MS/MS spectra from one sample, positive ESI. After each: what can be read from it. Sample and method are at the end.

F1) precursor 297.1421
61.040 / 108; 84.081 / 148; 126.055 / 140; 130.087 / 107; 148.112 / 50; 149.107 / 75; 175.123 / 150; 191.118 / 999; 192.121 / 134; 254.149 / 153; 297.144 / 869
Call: Ion C14H21N2O5+, likely [M+H]+ of C14H20N2O5; structure open. Retention time: 1.9 min.
Assigned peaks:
84.081: C5H10N+
126.055: C6H8NO2+
130.087: C6H12NO2+
148.112: C10H14N+
149.107: C9H13N2+
175.123: C11H15N2+
191.118: C11H15N2O+
297.144: C14H21N2O5+ precursor

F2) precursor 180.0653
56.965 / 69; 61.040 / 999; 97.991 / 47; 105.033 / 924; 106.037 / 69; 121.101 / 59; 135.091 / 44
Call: Ion formula C9H10NO3+; adduct and structure open. Some main peaks are unassigned, so the spectrum may be mixed. Retention time: 2.0 min.

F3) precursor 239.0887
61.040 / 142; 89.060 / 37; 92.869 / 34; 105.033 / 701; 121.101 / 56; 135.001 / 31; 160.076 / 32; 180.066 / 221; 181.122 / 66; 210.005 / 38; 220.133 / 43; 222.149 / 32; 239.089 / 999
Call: Fragments with one fitting formula: 89.060 C4H9O2+. Formula: undetermined. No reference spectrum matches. Retention time: 2.1 min.

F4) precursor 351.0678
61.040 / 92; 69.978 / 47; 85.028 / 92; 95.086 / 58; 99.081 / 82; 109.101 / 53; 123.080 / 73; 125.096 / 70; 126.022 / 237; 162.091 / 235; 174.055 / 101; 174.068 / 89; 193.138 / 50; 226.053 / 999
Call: Ion C12H19N2O6S2+, likely [M+H]+ of C12H18N2O6S2; structure open. This scan alone may not settle the call. Retention time: 2.2 min.
Assigned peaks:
85.028: C4H5O2+
95.086: C7H11+
99.081: C6H11O+
109.101: C8H13+
123.080: C8H11O+
125.096: C8H13O+
126.022: C2H8NO3S+
162.091: C10H12NO+
174.055: C10H8NO2+
226.053: C10H12NO3S+
Ranked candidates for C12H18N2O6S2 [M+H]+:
CCCNS(=O)(=O)c1ccc(C(=O)NCCS(=O)(=O)O)cc1 (in silico) 14%
other 86%

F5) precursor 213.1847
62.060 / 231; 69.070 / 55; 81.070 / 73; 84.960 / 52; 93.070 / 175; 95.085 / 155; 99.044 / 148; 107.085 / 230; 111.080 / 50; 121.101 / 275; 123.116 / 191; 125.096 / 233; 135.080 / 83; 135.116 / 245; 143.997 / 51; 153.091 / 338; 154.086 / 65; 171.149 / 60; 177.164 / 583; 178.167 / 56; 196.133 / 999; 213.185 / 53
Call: Ion formula probably C13H25O2+. Another ion of the same compound would help confirm this. Retention time: 2.2 min.
Assigned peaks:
69.070: C5H9+
81.070: C6H9+
93.070: C7H9+
95.085: C7H11+
99.044: C5H7O2+
107.085: C8H11+
111.080: C7H11O+
123.116: C9H15+ (C4H10O2 lost)
125.096: C8H13O+ (C5H12O lost)
135.116: C10H15+ (C3H10O2 lost)
177.164: C13H21+ (2 H2O lost)
213.185: C13H25O2+ precursor

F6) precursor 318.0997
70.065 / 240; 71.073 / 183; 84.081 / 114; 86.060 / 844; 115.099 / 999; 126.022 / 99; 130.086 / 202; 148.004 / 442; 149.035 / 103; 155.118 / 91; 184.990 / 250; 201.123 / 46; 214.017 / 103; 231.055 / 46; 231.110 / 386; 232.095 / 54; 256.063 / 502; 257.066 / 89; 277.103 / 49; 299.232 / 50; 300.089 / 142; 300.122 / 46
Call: Ion formula probably C13H20NO6S+. This scan alone may not settle the call. Retention time: 2.2 min.
Assigned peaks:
70.065: C4H8N+
84.081: C5H10N+
86.060: C4H8NO+
126.022: C2H8NO3S+
130.086: C6H12NO2+
184.990: C7H5O4S+
214.017: C8H8NO4S+
256.063: C11H14NO4S+ (C2H6O2 lost)
300.089: C13H18NO5S+ (H2O lost)

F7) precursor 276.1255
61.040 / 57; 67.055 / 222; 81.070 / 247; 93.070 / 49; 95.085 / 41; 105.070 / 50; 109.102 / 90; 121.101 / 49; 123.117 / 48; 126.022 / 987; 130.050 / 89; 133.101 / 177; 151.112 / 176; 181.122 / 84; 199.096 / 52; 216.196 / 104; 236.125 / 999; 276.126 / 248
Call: Ion formula probably C12H22NO4S+. Retention time: 2.2 min.
Assigned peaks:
67.055: C5H7+
81.070: C6H9+
93.070: C7H9+
95.085: C7H11+
105.070: C8H9+
109.102: C8H13+
121.101: C9H13+
123.117: C9H15+
126.022: C2H8NO3S+
130.050: C5H8NO3+
133.101: C10H13+
151.112: C10H15O+
181.122: C11H17O2+ (CH5NO2S lost)
199.096: C10H15O4+ (C2H7NS lost)
276.126: C12H22NO4S+ precursor

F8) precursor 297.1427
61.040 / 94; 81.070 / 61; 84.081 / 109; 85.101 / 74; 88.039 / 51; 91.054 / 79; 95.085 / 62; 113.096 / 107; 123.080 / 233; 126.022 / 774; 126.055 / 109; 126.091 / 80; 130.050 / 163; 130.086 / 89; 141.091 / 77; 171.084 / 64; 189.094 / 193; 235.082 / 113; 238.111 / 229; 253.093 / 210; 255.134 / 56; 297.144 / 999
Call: Ion C14H21N2O5+, likely [M+H]+ of C14H20N2O5; structure open. This scan alone may not settle the call. Retention time: 2.3 min.
Assigned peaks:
81.070: C6H9+
84.081: C5H10N+
85.101: C6H13+
88.039: C3H6NO2+
91.054: C7H7+
95.085: C7H11+
113.096: C7H13O+
123.080: C8H11O+
126.055: C6H8NO2+
126.091: C7H12NO+
130.050: C5H8NO3+
130.086: C6H12NO2+
141.091: C8H13O2+
255.134: C12H19N2O4+ (C2H2O lost)
297.144: C14H21N2O5+ precursor
Ranked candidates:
CC(=O)NC(CCCCn1ccc(=O)c(O)c1C)C(=O)O as [M+H]+ (in silico) 5%
CC(=O)NC(CCCC[n+]1cc(O)cc(CO)c1)C(=O)O as [M]+ 4%
CC(=O)NC(CCCCn1cc(O)c(=O)cc1C)C(=O)O as [M+H]+ (in silico) 4%
other 87%

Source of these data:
Source: Rattus norvegicus
Mass spectrometer: Q Exactive
Preparation in this study: Thermo Q Exactive, C18 reversed-phase UHPLC, positive polarity LC-MS/MS, 5 uL injection.
Method: C18 RP-UHPLC, Q Exactive, positive mode
Material: urine
Accession: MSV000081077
